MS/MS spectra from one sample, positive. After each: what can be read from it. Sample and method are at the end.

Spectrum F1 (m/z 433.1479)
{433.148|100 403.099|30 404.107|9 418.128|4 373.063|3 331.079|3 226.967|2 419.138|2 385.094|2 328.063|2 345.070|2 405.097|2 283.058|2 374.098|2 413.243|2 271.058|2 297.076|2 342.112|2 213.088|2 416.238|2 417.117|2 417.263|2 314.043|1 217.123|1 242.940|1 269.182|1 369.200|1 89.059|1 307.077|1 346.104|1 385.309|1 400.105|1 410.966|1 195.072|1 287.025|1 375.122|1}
Likely formula C22H24O9 ([M+H]+, ion C22H25O9+). Class: Flavonoids. Observed at 5.5 min.
Peaks:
- 433.148 C22H25O9+ precursor
- 417.117 C21H21O9+ loss of CH4
- 403.099 C20H19O9+ loss of C2H6
- 385.094 C20H17O8+ loss of C2H8O
- 331.079 C17H15O7+ loss of C5H10O2
- 307.077 C15H15O7+ loss of C7H10O2
- 297.076 C17H13O5+ loss of C5H12O4
- 283.058 C16H11O5+ loss of C6H14O4
- 271.058 C15H11O5+ loss of C7H14O4
- 217.123 C14H17O2+
- 89.059 C4H9O2+

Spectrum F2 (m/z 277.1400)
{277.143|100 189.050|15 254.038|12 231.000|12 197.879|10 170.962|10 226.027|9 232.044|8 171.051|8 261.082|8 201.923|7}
Ion formula probably C14H22NaO4+. Another ion of the same compound would help confirm this. Observed at 5.6 min.

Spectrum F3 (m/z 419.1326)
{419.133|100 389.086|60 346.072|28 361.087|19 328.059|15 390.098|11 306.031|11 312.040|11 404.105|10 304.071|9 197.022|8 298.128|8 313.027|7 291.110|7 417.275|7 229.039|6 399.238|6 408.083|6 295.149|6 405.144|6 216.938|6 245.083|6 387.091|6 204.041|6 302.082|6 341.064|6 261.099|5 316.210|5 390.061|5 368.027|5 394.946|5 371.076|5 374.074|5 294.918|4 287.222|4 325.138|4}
Likely formula C21H22O9 ([M+H]+, ion C21H23O9+). Class: Flavonoids. Observed at 5.7 min.
Peaks:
- 419.133 C21H23O9+ precursor
- 389.086 C19H17O9+ loss of C2H6
- 371.076 C19H15O8+ loss of C2H8O
- 361.087 C18H17O8+ loss of C3H6O
- 341.064 C18H13O7+ loss of C3H10O2
Chance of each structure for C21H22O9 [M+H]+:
- Natsudaidain, COc1ccc(-c2oc3c(OC)c(OC)c(OC)c(OC)c3c(=O)c2O)cc1OC (0.10)
- 8-Hydroxy-3,5,7,3',4',5'-hexamethoxyflavone, COc1cc(-c2oc3c(O)c(OC)cc(OC)c3c(=O)c2OC)cc(OC)c1OC (0.08)
- 7-Hydroxy-3,3',4',5,6,8-hexamethoxyflavone, COc1ccc(-c2oc3c(OC)c(O)c(OC)c(OC)c3c(=O)c2OC)cc1OC (0.03)
- not listed (0.79)

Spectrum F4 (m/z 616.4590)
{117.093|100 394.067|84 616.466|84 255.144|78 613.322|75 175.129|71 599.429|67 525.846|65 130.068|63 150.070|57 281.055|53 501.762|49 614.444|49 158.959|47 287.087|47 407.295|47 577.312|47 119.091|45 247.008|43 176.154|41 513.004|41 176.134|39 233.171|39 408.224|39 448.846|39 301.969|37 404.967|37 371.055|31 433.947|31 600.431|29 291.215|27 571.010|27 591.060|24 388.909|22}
Ion formula probably C30H66NO11+. A better scan would help confirm this. Much of the strong signal is not assigned to this ion. Observed at 5.9 min.

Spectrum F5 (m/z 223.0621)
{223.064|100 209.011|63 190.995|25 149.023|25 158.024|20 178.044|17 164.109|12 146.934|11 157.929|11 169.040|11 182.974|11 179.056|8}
Probably not a sample metabolite as such: iron adduct ion, FeC7H19O4+. A better scan would help confirm this. Observed at 5.3 min.

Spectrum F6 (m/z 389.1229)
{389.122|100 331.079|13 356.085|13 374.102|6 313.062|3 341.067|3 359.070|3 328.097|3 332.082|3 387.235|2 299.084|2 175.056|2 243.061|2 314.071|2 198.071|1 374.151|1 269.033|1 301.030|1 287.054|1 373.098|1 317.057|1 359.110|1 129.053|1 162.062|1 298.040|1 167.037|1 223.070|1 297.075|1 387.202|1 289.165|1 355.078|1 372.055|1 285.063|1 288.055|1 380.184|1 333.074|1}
[M+H]+ of C20H20O8; a weak lead is Artemetin, COc1ccc(-c2oc3cc(OC)c(OC)c(O)c3c(=O)c2OC)cc1OC or something close to it. Observed at 5.3 min.
Peaks:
- 389.122 C20H21O8+ precursor
- 359.110 C19H19O7+ loss of CH2O
- 355.078 C19H15O7+ loss of CH6O
- 341.067 C18H13O7+ loss of C2H8O
- 331.079 C17H15O7+ loss of C3H6O
- 297.075 C17H13O5+ loss of C3H8O3
- 287.054 C15H11O6+ loss of C5H10O2
- 129.053 C6H9O3+
Chance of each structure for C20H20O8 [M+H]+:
- Artemetin, COc1ccc(-c2oc3cc(OC)c(OC)c(O)c3c(=O)c2OC)cc1OC (0.09)
- 5-Demethylnobiletin, COc1ccc(-c2cc(=O)c3c(O)c(OC)c(OC)c(OC)c3o2)cc1OC (0.06)
- 5-Hydroxyauranetin, COc1ccc(-c2oc3c(OC)c(OC)c(OC)c(O)c3c(=O)c2OC)cc1 (0.05)
- 8-C-Methylquercetagetin 3,6,7,4'-tetramethyl ether, COc1ccc(-c2oc3c(C)c(OC)c(OC)c(O)c3c(=O)c2OC)cc1O (0.04)
- COc1ccc(-c2oc3c(OC)c(CO)cc(O)c3c(=O)c2OC)cc1OC (0.03)
- not listed (0.73)

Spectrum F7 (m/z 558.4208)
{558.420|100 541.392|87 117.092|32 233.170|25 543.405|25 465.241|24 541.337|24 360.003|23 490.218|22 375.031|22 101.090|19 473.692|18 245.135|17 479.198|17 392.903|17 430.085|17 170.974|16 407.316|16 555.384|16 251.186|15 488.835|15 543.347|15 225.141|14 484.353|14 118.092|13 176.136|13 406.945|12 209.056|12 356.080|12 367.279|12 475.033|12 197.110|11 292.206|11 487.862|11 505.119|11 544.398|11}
Composition C27H60NO10+; not identified further. A better scan would help confirm this. Much of the strong signal is not assigned to this ion. Observed at 5.4 min.

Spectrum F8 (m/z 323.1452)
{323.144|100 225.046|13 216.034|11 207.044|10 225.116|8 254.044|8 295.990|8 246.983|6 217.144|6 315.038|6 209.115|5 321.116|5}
Composition C15H24NaO6+; not identified further. Another ion of the same compound would help confirm this. Observed at 5.9 min.

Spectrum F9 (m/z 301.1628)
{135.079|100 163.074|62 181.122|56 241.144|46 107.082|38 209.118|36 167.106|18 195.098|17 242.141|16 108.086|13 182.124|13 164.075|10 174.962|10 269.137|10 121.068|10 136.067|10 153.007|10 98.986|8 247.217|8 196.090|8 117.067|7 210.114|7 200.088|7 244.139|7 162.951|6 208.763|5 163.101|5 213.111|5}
Likely formula C15H24O6 ([M+H]+, ion C15H25O6+). A better scan would help confirm this. Observed at 5.8 min.
Peaks:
- 269.137 C14H21O5+ loss of CH4O
- 241.144 C13H21O4+ loss of C2H4O2
- 213.111 C11H17O4+ loss of C4H8O2
- 209.118 C12H17O3+ loss of C3H8O3
- 181.122 C11H17O2+ loss of C4H8O4
- 167.106 C10H15O2+ loss of C5H10O4
- 163.074 C10H11O2+ loss of C5H14O4
- 135.079 C9H11O+ loss of C6H14O5

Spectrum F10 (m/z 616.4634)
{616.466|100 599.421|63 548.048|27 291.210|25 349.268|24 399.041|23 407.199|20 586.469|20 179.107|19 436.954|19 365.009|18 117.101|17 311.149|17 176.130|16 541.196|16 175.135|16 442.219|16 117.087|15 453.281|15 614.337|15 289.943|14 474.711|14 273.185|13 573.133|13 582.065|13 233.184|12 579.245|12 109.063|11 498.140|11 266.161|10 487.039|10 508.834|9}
Ion formula probably C30H66NO11+. A better scan would help confirm this. Observed at 5.8 min.

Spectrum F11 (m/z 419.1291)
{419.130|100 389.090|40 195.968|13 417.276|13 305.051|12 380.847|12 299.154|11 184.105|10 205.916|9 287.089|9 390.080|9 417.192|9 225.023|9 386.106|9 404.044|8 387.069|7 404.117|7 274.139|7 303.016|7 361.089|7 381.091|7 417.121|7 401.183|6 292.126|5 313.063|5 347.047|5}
Composition C21H23O9+; not identified further. A better scan would help confirm this. Observed at 5.8 min.

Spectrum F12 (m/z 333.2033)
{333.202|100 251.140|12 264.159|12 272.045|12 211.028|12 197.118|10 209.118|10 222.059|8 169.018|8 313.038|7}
Ion formula probably C20H29O4+. A better scan would help confirm this. Observed at 5.9 min.

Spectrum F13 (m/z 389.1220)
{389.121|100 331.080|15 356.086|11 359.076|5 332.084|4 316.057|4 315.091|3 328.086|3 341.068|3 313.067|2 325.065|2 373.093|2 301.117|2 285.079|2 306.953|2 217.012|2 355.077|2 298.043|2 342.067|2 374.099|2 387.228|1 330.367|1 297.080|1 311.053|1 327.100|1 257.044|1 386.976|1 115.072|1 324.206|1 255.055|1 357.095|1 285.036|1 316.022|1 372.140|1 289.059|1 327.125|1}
[M+H]+ of C20H20O8; probably Artemetin, COc1ccc(-c2oc3cc(OC)c(OC)c(O)c3c(=O)c2OC)cc1OC or a near isomer. Class: Flavonoids. Observed at 5.4 min.
Peaks:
- 389.121 C20H21O8+ precursor
- 373.093 C19H17O8+ loss of CH4
- 359.076 C18H15O8+ loss of C2H6
- 357.095 C19H17O7+ loss of CH4O
- 355.077 C19H15O7+ loss of CH6O
- 341.068 C18H13O7+ loss of C2H8O
- 331.080 C17H15O7+ loss of C3H6O
- 313.067 C17H13O6+ loss of C3H8O2
- 311.053 C17H11O6+ loss of C3H10O2
- 285.036 C15H9O6+ loss of C5H12O2
- 257.044 C14H9O5+ loss of C6H12O3
Chance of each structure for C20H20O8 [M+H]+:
- Artemetin, COc1ccc(-c2oc3cc(OC)c(OC)c(O)c3c(=O)c2OC)cc1OC (0.26)
- COc1cc(OC)cc(-c2oc3cc(OC)c(O)c(OC)c3c(=O)c2OC)c1 (0.16)
- 7-Hydroxy-3,5,6,3',4'-pentamethoxyflavone, COc1ccc(-c2oc3cc(O)c(OC)c(OC)c3c(=O)c2OC)cc1OC (0.12)
- 4'-Hydroxy-3,5,6,7,3'-pentamethoxyflavone, COc1cc(-c2oc3cc(OC)c(OC)c(OC)c3c(=O)c2OC)ccc1O (0.05)
- not listed (0.41)

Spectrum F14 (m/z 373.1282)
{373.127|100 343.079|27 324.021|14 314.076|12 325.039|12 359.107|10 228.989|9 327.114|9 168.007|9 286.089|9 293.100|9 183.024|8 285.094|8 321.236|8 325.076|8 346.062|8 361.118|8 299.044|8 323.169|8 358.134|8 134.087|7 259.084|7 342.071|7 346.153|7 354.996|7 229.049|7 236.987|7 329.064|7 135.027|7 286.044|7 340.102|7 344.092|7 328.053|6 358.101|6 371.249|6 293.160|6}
Composition C20H21O7+; not identified further. A better scan would help confirm this. Observed at 5.8 min.

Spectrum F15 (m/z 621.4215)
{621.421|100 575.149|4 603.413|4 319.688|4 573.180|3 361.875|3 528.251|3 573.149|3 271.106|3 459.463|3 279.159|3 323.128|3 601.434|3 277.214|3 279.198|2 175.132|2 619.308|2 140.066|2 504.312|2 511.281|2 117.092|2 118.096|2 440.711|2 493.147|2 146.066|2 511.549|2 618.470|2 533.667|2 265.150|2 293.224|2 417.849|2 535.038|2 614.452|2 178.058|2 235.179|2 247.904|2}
Ion formula probably C30H62NaO11+. Another ion of the same compound would help confirm this. Observed at 5.8 min.

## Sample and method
Organism or sample type: Citrus sinensis
Instrument: maXis 4G
Extract: ethanol (100%)
Material: leaf
Title: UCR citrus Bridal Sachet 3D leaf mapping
